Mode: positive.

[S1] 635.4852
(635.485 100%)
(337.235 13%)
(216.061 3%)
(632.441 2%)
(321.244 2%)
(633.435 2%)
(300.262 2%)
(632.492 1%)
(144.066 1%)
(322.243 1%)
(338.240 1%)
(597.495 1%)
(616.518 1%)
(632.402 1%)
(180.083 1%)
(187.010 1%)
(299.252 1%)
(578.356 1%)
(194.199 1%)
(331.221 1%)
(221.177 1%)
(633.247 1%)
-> Tentative composition C36H68NaO7+. A better scan would help confirm this. Retention 10.3 min.

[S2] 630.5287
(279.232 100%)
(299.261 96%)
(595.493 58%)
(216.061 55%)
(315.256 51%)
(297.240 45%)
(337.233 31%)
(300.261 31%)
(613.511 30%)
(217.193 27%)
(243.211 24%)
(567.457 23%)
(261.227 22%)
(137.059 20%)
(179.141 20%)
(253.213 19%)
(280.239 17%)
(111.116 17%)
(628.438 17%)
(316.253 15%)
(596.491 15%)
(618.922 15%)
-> Tentative composition C36H72NO7+. This spectrum alone may not be enough to confirm it. Retention 10.4 min.

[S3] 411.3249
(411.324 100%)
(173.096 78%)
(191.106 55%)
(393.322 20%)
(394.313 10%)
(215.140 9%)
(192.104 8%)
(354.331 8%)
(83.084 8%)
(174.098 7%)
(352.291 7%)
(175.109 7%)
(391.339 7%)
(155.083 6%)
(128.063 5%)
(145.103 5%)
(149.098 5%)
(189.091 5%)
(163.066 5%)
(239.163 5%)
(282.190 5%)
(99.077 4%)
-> Ion formula C28H43O2+; adduct and structure open. Retention 10.4 min.
Chance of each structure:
0.30 Ergosterol peroxide, CC(C)C(C)C=CC(C)C1CCC2C1(C)CCC1C23C=CC2(CC(O)CCC12C)OO3 as [M+H-H2O]+
0.05 cyathisterone, CC(C)C(C)C=CC(C)C1CCC2C3=CC(=O)C4CC(=O)CCC4(C)C3CCC21C as [M+H]+
0.05 3beta,5alpha-dihydroxyergosta-7,22-dien-6-one, CC(C)C(C)C=CC(C)C1CCC2C3=CC(=O)C4(O)CC(O)CCC4(C)C3CCC21C as [M+H-H2O]+
0.60 something else
Assigned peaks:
173.096 C12H13O+
189.091 C12H13O2+
191.106 C12H15O2+
411.324 precursor

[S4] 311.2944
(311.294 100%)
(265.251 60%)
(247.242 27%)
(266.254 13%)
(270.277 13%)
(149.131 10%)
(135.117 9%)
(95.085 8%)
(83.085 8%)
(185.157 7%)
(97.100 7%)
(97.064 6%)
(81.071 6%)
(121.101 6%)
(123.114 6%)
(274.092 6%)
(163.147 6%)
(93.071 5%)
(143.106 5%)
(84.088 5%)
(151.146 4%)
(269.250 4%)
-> Ion formula C20H39O2+; adduct and structure open. A better scan would help confirm this. Retention 10.4 min.

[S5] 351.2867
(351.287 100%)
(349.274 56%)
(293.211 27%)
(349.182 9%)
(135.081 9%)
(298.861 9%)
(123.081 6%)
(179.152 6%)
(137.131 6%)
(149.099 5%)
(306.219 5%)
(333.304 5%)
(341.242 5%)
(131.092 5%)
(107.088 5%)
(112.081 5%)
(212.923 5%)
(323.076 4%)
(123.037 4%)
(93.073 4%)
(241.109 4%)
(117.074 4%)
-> Ion formula C20H40NaO3+; adduct and structure open. Another ion of the same compound would help confirm this. Retention 10.4 min.

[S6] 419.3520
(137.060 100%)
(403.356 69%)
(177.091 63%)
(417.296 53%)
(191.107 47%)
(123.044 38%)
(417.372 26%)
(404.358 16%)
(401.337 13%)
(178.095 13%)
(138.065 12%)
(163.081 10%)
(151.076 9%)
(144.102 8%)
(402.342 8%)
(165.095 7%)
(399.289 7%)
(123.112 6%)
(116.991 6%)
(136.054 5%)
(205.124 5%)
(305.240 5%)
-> Formula candidates: C27H47O3+ (43% of fragment height). Under C27H47O3+: assigned ions: 191.107 C12H15O2+, 177.091 C11H13O2+, 137.060 C8H9O2+, 123.044 C7H7O2+. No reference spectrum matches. Retention 10.5 min.

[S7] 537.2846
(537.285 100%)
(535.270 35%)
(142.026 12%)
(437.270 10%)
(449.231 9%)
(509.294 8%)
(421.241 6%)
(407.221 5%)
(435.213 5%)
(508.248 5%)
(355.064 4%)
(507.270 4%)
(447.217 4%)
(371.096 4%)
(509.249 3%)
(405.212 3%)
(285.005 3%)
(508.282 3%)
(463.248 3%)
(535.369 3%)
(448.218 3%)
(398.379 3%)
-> Tentative composition C33H37N4O3+. A better scan would help confirm this. Retention 10.5 min.

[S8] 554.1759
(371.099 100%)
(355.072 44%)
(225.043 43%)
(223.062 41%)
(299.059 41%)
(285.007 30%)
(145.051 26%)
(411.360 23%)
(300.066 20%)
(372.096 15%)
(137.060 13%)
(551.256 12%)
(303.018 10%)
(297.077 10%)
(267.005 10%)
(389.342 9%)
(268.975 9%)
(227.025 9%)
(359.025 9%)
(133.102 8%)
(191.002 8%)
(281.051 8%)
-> By mass alone: 145.051 C7H5N4+. Formula: undetermined. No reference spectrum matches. Retention 10.5 min.

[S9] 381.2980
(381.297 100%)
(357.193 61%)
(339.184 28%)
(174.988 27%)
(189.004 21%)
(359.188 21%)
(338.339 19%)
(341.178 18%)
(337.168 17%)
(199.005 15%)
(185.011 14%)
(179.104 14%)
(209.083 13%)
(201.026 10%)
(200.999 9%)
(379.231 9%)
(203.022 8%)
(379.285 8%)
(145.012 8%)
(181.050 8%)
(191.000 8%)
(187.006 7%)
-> Tentative composition C21H42NaO4+. Another ion of the same compound would help confirm this. Much of the strong signal is not assigned to this ion. Retention 10.5 min.

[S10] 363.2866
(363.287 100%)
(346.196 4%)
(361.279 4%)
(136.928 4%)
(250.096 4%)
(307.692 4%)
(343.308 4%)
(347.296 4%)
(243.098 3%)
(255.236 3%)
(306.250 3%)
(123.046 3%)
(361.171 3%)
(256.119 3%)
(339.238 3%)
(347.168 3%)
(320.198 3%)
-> Ion formula C21H40NaO3+; adduct and structure open. Another ion of the same compound would help confirm this. Retention 10.5 min.

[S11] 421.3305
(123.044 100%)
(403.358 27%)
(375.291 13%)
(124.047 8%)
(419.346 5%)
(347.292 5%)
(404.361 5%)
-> Tentative composition C26H45O4+. Retention 10.5 min.
Assigned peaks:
123.044 C7H7O2+

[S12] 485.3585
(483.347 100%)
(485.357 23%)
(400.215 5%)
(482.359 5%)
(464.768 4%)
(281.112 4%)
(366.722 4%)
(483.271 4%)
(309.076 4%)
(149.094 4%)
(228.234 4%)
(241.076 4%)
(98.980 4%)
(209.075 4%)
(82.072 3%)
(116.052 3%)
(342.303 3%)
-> Tentative composition C29H50NaO4+. Another ion of the same compound would help confirm this. Retention 10.5 min.

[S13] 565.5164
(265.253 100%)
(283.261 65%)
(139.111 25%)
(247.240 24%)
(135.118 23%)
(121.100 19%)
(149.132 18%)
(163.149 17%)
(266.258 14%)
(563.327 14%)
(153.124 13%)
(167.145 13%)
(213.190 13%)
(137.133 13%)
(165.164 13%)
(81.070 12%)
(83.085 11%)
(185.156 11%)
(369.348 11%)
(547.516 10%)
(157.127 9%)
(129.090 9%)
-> Ion formula C36H69O4+; adduct and structure open. A better scan would help confirm this. Retention 10.6 min.

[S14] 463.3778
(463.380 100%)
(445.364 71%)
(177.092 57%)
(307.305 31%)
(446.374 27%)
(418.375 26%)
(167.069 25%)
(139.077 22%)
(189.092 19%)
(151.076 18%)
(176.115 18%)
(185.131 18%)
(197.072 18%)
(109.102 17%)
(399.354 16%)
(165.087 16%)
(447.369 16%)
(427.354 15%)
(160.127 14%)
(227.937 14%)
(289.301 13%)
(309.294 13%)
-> Tentative composition C29H51O4+. Retention 10.7 min.

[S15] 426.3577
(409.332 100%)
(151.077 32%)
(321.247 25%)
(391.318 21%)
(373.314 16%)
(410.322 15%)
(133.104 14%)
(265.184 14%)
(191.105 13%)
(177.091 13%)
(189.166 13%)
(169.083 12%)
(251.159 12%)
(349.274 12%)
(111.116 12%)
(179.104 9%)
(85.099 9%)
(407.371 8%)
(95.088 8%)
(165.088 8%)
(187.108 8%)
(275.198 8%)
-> Ion formula C25H48NO4+; adduct and structure open. Retention 10.8 min.

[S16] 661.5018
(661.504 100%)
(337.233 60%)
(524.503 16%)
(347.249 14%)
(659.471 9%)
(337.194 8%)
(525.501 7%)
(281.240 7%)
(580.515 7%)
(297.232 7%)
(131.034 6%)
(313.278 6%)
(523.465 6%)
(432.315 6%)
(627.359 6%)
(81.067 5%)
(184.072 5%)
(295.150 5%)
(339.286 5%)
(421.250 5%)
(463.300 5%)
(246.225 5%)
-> Tentative composition C38H70NaO7+. Another ion of the same compound would help confirm this. Retention 10.8 min.

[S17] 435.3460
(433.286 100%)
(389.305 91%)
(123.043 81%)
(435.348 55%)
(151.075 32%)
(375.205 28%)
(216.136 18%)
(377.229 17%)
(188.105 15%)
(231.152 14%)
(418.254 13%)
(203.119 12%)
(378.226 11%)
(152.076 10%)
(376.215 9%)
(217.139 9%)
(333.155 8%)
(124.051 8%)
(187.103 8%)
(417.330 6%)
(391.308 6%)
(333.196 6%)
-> Tentative composition C27H47O4+. Retention 10.9 min.
Assigned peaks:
123.043 C7H7O2+
151.075 C9H11O2+
389.305 C25H41O3+ (loss of C2H6O)
435.348 precursor

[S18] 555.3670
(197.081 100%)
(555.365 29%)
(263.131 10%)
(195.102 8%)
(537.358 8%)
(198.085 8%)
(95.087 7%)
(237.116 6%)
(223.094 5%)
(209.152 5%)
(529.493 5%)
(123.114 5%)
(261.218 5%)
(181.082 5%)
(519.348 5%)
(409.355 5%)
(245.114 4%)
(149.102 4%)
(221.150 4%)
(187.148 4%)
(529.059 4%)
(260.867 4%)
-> Tentative composition C34H51O6+. Retention 11.0 min.
Assigned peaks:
187.148 C14H19+
195.102 C11H15O3+
197.081 C10H13O4+
519.348 C34H47O4+ (loss of 2 H2O)
537.358 C34H49O5+ (loss of H2O)
555.365 precursor

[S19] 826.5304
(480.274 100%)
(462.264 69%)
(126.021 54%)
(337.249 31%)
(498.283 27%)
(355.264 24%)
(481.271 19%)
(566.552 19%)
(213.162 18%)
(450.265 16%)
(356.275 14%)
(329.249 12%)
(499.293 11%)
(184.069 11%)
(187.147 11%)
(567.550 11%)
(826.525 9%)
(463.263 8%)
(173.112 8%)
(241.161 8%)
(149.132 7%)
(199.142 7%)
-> By mass alone: 149.132 C11H17+. Formula: undetermined. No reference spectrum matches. Retention 11.0 min.

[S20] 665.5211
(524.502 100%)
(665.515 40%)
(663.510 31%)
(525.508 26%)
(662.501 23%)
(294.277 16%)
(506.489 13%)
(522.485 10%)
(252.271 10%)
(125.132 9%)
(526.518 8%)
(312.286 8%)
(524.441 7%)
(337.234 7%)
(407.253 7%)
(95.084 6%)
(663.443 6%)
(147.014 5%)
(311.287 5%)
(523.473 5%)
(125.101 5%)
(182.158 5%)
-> Tentative composition C35H74N2O7P+. This spectrum alone may not be enough to confirm it. Retention 11.0 min.

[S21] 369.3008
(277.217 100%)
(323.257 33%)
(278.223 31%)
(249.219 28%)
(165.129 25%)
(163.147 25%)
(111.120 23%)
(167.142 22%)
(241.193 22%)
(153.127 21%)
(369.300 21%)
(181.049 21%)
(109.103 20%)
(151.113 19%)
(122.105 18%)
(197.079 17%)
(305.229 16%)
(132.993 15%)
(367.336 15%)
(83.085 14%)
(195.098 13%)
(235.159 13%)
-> Tentative composition C22H41O4+. A better scan would help confirm this. Much of the strong signal is not assigned to this ion. Retention 11.0 min.

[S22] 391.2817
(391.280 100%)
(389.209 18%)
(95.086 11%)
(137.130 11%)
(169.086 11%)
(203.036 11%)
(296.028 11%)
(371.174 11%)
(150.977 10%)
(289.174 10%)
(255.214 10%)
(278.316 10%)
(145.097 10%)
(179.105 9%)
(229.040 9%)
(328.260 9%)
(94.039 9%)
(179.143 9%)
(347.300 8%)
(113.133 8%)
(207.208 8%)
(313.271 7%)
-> Tentative composition C22H40NaO4+. Another ion of the same compound would help confirm this. Retention 11.1 min.

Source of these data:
Organism or sample type: Mus musculus
Instrument: Bruker impact HD (Q-TOF)
Preparation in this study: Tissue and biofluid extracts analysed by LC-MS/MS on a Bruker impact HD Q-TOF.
Study design: Metabolomics of maternal and fetal tissues and biofluids in a mouse maternal immune stimulation (MIA) model at embryonic day 17.5. Dams were injected with saline or poly(I:C), and many organs were sampled to study the fetomaternal metabolome and the microbiome's role.
Run details: time: embryonic day 17.5
Study: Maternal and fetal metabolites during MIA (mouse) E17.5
